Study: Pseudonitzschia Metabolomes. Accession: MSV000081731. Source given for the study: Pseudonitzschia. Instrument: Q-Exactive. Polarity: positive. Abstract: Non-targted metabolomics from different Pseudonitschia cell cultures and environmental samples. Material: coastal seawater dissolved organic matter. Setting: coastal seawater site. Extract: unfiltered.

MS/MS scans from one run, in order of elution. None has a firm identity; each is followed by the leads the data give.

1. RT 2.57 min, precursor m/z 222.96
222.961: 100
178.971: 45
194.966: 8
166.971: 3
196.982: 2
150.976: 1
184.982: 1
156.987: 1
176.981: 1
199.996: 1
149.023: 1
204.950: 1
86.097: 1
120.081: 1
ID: Reads as inorganic or metal-containing ion.

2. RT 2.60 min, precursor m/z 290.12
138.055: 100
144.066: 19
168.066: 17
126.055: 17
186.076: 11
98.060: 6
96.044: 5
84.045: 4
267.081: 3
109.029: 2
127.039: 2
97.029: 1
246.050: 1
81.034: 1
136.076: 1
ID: Fragments with one fitting formula: 138.055 C7H8NO2+, 126.055 C6H8NO2+, 98.060 C5H8NO+, 96.044 C5H6NO+.

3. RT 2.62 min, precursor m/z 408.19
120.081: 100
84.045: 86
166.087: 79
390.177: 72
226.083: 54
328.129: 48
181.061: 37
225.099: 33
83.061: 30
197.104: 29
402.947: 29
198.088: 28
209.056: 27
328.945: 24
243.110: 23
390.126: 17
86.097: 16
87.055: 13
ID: Fragments with one fitting formula: 120.081 C8H10N+, 87.055 C3H7N2O+, 86.097 C5H12N+, 84.045 C4H6NO+, 83.061 C4H7N2+.

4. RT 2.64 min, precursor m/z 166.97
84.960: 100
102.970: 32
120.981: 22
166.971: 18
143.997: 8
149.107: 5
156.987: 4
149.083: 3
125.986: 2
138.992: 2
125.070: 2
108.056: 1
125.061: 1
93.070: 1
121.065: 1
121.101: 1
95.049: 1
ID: Reads as inorganic or metal-containing ion.

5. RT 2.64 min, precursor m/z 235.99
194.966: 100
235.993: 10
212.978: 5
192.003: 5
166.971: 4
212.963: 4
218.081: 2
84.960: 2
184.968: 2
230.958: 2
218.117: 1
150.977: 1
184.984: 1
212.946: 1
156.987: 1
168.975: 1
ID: Reads as inorganic or metal-containing ion.

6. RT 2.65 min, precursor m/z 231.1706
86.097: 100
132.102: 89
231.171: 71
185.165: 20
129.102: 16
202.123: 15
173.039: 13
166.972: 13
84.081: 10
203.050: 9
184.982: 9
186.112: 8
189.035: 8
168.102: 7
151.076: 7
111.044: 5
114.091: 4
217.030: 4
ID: Fragments with one fitting formula: 132.102 C6H14NO2+, 129.102 C6H13N2O+, 86.097 C5H12N+, 84.081 C5H10N+.

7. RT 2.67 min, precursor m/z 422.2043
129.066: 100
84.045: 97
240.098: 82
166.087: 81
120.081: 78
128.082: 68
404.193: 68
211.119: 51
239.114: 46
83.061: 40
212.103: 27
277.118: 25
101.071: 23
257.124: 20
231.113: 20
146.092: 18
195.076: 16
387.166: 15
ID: Fragments with one fitting formula: 146.092 C5H12N3O2+, 129.066 C5H9N2O2+, 128.082 C5H10N3O+, 120.081 C8H10N+, 101.071 C4H9N2O+, 84.045 C4H6NO+, 83.061 C4H7N2+.

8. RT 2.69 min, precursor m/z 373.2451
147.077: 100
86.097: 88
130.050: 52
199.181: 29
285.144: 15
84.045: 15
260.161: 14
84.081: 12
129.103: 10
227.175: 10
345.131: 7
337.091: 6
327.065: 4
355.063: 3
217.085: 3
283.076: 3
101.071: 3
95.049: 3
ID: Fragments with one fitting formula: 147.077 C5H11N2O3+, 130.050 C5H8NO3+, 129.103 C6H13N2O+, 86.097 C5H12N+, 84.081 C5H10N+, 84.045 C4H6NO+.

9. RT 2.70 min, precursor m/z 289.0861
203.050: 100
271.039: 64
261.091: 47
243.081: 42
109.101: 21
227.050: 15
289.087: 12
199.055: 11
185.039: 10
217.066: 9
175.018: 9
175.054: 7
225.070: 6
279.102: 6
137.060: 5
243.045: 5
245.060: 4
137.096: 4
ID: Fragments with one fitting formula: 109.101 C8H13+.

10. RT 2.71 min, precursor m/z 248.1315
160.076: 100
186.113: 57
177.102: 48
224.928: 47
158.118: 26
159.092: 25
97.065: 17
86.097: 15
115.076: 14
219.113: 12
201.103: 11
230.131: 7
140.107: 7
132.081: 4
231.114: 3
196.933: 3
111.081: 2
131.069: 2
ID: Fragments with one fitting formula: 158.118 C8H16NO2+, 140.107 C8H14NO+, 115.076 C6H11O2+, 97.065 C6H9O+, 86.097 C5H12N+.

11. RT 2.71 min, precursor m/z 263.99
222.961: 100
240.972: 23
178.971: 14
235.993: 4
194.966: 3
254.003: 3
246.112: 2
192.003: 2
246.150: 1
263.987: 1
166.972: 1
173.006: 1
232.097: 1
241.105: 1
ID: Reads as inorganic or metal-containing ion.

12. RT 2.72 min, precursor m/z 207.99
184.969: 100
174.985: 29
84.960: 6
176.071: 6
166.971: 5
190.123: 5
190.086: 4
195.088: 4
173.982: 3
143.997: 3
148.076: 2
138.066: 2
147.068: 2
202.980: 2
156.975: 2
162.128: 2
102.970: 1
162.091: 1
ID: Reads as inorganic or metal-containing ion.

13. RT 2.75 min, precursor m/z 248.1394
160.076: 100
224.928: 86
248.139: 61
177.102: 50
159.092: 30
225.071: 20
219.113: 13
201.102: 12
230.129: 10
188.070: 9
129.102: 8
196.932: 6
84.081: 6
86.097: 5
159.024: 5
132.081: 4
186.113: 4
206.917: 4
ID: Fragments with one fitting formula: 159.092 C10H11N2+, 129.102 C6H13N2O+, 86.097 C5H12N+, 84.081 C5H10N+.

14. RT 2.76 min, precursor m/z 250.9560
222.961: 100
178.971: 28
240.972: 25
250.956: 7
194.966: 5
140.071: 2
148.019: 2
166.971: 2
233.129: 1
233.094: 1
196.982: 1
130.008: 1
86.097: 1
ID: Reads as inorganic or metal-containing ion.

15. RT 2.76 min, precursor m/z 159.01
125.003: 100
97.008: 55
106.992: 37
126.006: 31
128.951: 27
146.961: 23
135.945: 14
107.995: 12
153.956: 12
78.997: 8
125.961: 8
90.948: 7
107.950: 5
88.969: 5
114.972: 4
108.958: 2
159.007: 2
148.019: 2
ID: Probably not a sample metabolite as such: calcium adduct ion, CaC6H5N3+.
